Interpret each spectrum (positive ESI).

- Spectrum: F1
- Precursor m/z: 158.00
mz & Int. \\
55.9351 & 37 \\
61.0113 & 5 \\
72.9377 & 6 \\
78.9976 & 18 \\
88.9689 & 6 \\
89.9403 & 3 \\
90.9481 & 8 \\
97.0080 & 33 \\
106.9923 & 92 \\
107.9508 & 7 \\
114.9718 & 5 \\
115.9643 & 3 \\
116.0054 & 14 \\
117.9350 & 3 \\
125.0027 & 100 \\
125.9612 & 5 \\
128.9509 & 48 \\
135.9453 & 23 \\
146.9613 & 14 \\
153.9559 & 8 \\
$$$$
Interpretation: Likely inorganic or metal-containing ion. tR 1.3 min.

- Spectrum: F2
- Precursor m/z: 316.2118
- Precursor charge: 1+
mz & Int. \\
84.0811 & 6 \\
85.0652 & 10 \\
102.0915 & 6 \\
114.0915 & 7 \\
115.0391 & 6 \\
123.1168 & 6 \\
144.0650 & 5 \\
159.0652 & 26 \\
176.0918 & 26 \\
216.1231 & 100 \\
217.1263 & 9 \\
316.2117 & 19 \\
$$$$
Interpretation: By mass alone: 123.1168 C9H15+, 115.0391 C5H7O3+, 114.0915 C6H12NO+, 102.0915 C5H12NO+, 85.0652 C5H9O+, 84.0811 C5H10N+. No confident formula. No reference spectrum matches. tR 1.3 min.

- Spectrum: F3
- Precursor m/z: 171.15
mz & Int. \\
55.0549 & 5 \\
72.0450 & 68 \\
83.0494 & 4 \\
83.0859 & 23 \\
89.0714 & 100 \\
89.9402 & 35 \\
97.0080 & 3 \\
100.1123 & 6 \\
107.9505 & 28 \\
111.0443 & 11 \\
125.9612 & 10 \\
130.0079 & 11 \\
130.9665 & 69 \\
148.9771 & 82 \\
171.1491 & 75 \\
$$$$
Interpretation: By mass alone: 100.1123 C6H14N+, 89.0714 C3H9N2O+, 83.0859 C6H11+, 72.0450 C3H6NO+. No confident formula. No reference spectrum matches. tR 1.3 min.

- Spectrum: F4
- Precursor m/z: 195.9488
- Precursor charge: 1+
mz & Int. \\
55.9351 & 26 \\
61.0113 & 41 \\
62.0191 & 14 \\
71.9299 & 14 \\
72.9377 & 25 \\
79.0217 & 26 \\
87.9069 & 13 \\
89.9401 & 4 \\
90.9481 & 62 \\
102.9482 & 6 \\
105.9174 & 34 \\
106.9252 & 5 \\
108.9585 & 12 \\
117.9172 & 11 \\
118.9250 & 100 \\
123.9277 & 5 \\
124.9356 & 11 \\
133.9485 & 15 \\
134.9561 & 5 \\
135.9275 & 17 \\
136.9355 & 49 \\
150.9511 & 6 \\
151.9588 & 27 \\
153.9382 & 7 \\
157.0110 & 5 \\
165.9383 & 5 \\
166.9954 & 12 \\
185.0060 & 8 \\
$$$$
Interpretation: Likely inorganic or metal-containing ion. tR 1.3 min.

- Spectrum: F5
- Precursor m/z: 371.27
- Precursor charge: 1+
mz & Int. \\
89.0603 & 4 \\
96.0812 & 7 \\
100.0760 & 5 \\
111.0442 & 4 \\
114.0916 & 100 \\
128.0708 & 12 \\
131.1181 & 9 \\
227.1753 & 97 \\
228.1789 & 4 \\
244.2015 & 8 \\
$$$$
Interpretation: By mass alone: 131.1181 C6H15N2O+, 128.0708 C6H10NO2+, 114.0916 C6H12NO+, 96.0812 C6H10N+. No confident formula. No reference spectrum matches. tR 1.3 min.

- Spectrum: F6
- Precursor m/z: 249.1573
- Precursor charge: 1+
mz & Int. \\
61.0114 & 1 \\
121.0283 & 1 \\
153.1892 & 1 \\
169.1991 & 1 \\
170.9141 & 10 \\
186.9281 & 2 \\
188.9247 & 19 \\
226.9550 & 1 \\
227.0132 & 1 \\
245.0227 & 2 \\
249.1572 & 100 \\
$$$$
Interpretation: Likely inorganic or metal-containing ion. tR 1.3 min.

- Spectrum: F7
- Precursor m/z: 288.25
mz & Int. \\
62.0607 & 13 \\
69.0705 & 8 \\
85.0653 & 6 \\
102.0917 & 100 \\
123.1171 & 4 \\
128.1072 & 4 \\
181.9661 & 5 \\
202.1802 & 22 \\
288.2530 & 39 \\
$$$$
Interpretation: By mass alone: 85.0653 C5H9O+, 69.0705 C5H9+, 62.0607 C2H8NO+. No confident formula. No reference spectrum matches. tR 1.3 min.

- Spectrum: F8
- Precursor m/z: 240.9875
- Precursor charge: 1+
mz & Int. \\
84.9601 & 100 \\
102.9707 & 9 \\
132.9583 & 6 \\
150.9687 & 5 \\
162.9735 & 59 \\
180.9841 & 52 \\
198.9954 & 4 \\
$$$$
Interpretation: Likely inorganic or metal-containing ion. tR 1.3 min.

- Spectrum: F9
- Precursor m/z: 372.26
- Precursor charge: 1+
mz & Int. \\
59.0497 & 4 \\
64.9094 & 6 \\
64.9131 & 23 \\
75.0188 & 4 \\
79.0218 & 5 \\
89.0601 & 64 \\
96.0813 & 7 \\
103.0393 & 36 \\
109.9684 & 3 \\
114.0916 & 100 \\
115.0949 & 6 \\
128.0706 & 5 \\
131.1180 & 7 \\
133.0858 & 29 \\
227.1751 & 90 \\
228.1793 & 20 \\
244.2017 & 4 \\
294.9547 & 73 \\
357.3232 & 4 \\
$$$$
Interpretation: By mass alone: 131.1180 C6H15N2O+, 114.0916 C6H12NO+, 103.0393 C4H7O3+, 96.0813 C6H10N+, 89.0601 C4H9O2+. Commonly read as 89.0601 (polyethylene glycol unit), though other structures fit. No confident formula. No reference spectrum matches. tR 1.4 min.

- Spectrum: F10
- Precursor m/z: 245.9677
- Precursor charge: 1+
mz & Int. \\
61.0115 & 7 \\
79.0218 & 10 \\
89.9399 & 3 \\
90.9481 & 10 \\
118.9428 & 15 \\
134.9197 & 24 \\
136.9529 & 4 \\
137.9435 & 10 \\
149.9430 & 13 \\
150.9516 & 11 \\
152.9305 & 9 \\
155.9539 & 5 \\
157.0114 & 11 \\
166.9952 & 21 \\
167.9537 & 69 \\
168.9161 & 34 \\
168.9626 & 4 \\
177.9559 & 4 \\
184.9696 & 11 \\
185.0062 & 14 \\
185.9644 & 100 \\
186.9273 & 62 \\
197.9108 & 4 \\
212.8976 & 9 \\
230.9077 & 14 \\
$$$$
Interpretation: Likely inorganic or metal-containing ion. tR 1.4 min.

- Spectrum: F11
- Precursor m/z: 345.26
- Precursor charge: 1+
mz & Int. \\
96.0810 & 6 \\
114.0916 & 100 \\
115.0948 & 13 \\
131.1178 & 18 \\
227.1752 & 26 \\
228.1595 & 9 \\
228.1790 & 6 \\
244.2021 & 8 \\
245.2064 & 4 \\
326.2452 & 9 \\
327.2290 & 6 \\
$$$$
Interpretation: By mass alone: 131.1178 C6H15N2O+, 114.0916 C6H12NO+, 96.0810 C6H10N+. No confident formula. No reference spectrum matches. tR 1.4 min.

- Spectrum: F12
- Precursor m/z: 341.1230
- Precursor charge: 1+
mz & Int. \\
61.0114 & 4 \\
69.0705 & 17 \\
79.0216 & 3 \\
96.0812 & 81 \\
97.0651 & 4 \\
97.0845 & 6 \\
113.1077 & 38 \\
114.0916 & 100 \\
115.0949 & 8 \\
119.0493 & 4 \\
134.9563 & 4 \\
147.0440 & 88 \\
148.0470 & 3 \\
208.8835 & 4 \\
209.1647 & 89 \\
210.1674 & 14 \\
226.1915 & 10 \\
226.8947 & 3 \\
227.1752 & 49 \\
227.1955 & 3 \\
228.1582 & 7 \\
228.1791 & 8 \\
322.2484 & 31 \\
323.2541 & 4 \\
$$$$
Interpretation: By mass alone: 114.0916 C6H12NO+, 113.1077 C6H13N2+, 96.0812 C6H10N+, 69.0705 C5H9+. No confident formula. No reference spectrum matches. tR 1.4 min.

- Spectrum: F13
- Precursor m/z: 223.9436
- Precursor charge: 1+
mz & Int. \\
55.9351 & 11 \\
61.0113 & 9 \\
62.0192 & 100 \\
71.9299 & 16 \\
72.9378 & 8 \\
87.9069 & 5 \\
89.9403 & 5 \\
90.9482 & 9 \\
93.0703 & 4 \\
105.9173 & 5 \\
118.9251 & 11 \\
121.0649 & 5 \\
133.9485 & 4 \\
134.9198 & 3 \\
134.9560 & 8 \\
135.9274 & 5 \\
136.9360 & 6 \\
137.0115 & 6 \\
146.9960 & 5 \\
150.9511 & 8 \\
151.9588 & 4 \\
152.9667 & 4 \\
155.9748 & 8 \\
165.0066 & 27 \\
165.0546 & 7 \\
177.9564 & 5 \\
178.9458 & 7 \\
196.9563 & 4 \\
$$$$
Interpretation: Likely inorganic or metal-containing ion. tR 1.4 min.

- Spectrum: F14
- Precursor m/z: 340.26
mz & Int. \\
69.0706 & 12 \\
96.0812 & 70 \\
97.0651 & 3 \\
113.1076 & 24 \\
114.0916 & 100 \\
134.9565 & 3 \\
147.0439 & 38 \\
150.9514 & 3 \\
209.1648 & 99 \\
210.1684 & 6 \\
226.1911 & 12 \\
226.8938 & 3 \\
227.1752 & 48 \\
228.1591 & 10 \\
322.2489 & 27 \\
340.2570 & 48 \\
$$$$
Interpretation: By mass alone: 114.0916 C6H12NO+, 113.1076 C6H13N2+, 96.0812 C6H10N+, 69.0706 C5H9+. No confident formula. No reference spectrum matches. tR 1.4 min.

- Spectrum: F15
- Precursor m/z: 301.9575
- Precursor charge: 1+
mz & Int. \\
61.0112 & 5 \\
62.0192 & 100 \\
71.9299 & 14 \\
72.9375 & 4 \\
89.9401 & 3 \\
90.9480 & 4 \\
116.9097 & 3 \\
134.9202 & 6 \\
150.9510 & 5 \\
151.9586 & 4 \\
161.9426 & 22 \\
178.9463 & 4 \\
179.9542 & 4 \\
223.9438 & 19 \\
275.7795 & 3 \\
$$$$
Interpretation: Likely inorganic or metal-containing ion. tR 1.4 min.

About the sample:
Species: Euphorbiaceae
Instrument: Q-Exactive Plus
Preparation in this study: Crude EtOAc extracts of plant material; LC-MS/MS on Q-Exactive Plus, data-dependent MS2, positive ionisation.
Method: Q-Exactive Plus, ddMS2, positive mode
Setting: New Caledonia
Extract: ethyl acetate
Material: plant crude extract
Dataset: New Caledonian Euphorbiaceae part2
MassIVE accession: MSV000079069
